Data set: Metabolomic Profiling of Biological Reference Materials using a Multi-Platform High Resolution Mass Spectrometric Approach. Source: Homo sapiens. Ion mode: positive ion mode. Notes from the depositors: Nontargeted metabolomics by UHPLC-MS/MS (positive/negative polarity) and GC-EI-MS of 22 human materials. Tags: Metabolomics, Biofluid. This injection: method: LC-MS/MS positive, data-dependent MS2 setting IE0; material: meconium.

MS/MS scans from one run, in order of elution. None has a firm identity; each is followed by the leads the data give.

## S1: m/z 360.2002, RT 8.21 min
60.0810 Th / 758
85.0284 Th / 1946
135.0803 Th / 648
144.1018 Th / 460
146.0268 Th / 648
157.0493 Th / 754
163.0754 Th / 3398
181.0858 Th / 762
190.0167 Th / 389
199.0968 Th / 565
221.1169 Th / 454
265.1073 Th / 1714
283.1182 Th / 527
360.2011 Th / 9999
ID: Tentatively the lipid CAR 10:2;O3 (C17H29NO7, [M+H]+).
Assigned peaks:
- 360.2011 C17H30NO7+ (precursor)
- 283.1182 C14H19O6+ (loss of C3H11NO)
- 265.1073 C14H17O5+ (loss of C3H13NO2)
- 199.0968 C10H15O4+ (loss of C7H15NO3)
- 181.0858 C10H13O3+ (loss of C7H17NO4)
- 163.0754 C10H11O2+ (loss of C7H19NO5)
- 157.0493 C7H9O4+
- 144.1018 C7H14NO2+
- 135.0803 C9H11O+
- 85.0284 C4H5O2+
- 60.0810 C3H10N+

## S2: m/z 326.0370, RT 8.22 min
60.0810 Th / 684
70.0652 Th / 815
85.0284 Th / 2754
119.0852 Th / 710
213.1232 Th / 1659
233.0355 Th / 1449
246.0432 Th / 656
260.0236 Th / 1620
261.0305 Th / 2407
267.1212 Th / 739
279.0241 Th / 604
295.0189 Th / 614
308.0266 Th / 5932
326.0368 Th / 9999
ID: Likely Urothion, CSc1c(C(O)CO)sc2nc3nc(N)[nH]c(=O)c3nc12 (C11H11N5O3S2, [M+H]+).
Chance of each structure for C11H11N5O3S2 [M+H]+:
- 0.83 Urothion, CSc1c(C(O)CO)sc2nc3nc(N)[nH]c(=O)c3nc12
- 0.17 other
Assigned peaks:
- 326.0368 C11H12N5O3S2+ (precursor)
- 308.0266 C11H10N5O2S2+ (loss of H2O)
- 295.0189 C10H9N5O2S2+•
- 279.0241 C10H9N5OS2+•
- 261.0305 C10H7N5O2S+•
- 260.0236 C10H6N5O2S+ (loss of CH6OS)
- 233.0355 C9H7N5OS+•
- 85.0284 C4H5O2+
- 70.0652 C4H8N+

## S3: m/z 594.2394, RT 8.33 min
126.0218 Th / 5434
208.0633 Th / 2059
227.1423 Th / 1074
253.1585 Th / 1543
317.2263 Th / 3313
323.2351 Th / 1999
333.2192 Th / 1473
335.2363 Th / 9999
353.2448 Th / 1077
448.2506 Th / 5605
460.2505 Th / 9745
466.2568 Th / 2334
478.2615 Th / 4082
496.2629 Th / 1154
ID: Likely formula C26H43NO10S2 ([M+H]+, ion C26H44NO10S2+).
Assigned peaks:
- 466.2568 C25H38O8+•
- 460.2505 C23H40O7S+•
- 448.2506 C25H38NO4S+ (loss of CH6O6S)
- 335.2363 C24H31O+
- 317.2263 C24H29+
- 253.1585 C18H21O+
- 227.1423 C16H19O+
- 208.0633 C7H14NO4S+
- 126.0218 C2H8NO3S+

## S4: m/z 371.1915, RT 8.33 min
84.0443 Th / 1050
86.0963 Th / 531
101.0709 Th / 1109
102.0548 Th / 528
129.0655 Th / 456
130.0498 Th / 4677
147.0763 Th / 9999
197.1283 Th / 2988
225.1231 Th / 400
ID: Likely formula C16H26N4O6 ([M+H]+, ion C16H27N4O6+).
Chance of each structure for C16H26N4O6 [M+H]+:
- 0.07 CC(C)CC(NC(=O)C1CCC(=O)N1)C(=O)NC(CCC(N)=O)C(=O)O (in silico)
- 0.05 CCC(C)C(NC(=O)C1CCC(=O)N1)C(=O)NC(CCC(N)=O)C(=O)O (in silico)
- 0.88 other
Assigned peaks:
- 225.1231 C11H17N2O3+ (loss of C5H10N2O3)
- 197.1283 C10H17N2O2+ (loss of C6H10N2O4)
- 147.0763 C5H11N2O3+
- 130.0498 C5H8NO3+
- 129.0655 C5H9N2O2+
- 102.0548 C4H8NO2+
- 101.0709 C4H9N2O+
- 86.0963 C5H12N+
- 84.0443 C4H6NO+

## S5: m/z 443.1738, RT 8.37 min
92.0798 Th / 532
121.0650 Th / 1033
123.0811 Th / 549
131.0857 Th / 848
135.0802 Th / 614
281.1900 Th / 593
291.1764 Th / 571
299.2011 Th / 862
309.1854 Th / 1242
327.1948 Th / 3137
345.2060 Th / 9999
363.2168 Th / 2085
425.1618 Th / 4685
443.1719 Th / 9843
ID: Ion formula probably C21H31O8S+. A better scan would help confirm this.
Assigned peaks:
- 443.1719 C21H31O8S+ (precursor)
- 425.1618 C21H29O7S+ (loss of H2O)
- 363.2168 C21H31O5+ (loss of SO3)
- 345.2060 C21H29O4+ (loss of H2O4S)
- 299.2011 C20H27O2+ (loss of CH4O6S)
- 291.1764 C18H27OS+ (loss of C3H4O7)
- 281.1900 C20H25O+ (loss of CH6O7S)
- 135.0802 C9H11O+
- 131.0857 C10H11+
- 123.0811 C8H11O+
- 121.0650 C8H9O+

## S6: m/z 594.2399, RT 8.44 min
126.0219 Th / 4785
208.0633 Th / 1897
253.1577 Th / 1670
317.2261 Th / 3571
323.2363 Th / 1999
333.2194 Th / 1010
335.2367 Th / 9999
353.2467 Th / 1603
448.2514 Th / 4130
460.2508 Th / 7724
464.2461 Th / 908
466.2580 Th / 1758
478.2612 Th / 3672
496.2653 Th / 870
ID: Likely formula C26H43NO10S2 ([M+H]+, ion C26H44NO10S2+).
Assigned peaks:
- 464.2461 C25H38NO5S+ (loss of CH6O5S)
- 448.2514 C25H38NO4S+ (loss of CH6O6S)
- 353.2467 C24H33O2+
- 335.2367 C24H31O+
- 323.2363 C23H31O+
- 317.2261 C24H29+
- 253.1577 C18H21O+
- 208.0633 C7H14NO4S+
- 126.0219 C2H8NO3S+

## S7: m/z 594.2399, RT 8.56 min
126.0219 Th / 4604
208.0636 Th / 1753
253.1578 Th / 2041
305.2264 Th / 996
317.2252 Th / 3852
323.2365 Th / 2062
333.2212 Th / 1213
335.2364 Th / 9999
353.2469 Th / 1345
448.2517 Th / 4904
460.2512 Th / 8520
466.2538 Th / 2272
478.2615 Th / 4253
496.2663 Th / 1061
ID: Likely formula C26H43NO10S2 ([M+H]+, ion C26H44NO10S2+). Class: Steroids and steroid derivatives.
Assigned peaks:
- 496.2663 C26H40O9+•
- 448.2517 C25H38NO4S+ (loss of CH6O6S)
- 353.2469 C24H33O2+
- 335.2364 C24H31O+
- 333.2212 C24H29O+
- 323.2365 C23H31O+
- 317.2252 C24H29+
- 305.2264 C23H29+
- 253.1578 C18H21O+
- 208.0636 C7H14NO4S+
- 126.0219 C2H8NO3S+

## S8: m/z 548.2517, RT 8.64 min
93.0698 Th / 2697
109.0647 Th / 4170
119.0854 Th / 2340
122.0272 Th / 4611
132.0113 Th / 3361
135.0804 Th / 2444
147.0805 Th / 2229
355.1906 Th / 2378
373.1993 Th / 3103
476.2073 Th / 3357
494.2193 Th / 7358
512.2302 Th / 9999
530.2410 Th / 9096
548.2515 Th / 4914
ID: Likely formula C25H41NO10S ([M+H]+, ion C25H42NO10S+).
Assigned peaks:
- 548.2515 C25H42NO10S+ (precursor)
- 530.2410 C25H40NO9S+ (loss of H2O)
- 512.2302 C25H38NO8S+ (loss of 2 H2O)
- 494.2193 C25H36NO7S+ (loss of 3 H2O)
- 476.2073 C22H36O9S+•
- 373.1993 C22H29O5+ (loss of C3H13NO5S)
- 355.1906 C22H27O4+ (loss of C3H15NO6S)
- 147.0805 C10H11O+
- 135.0804 C9H11O+
- 132.0113 C4H6NO2S+
- 122.0272 C3H8NO2S+
- 119.0854 C9H11+
- 109.0647 C7H9O+
- 93.0698 C7H9+
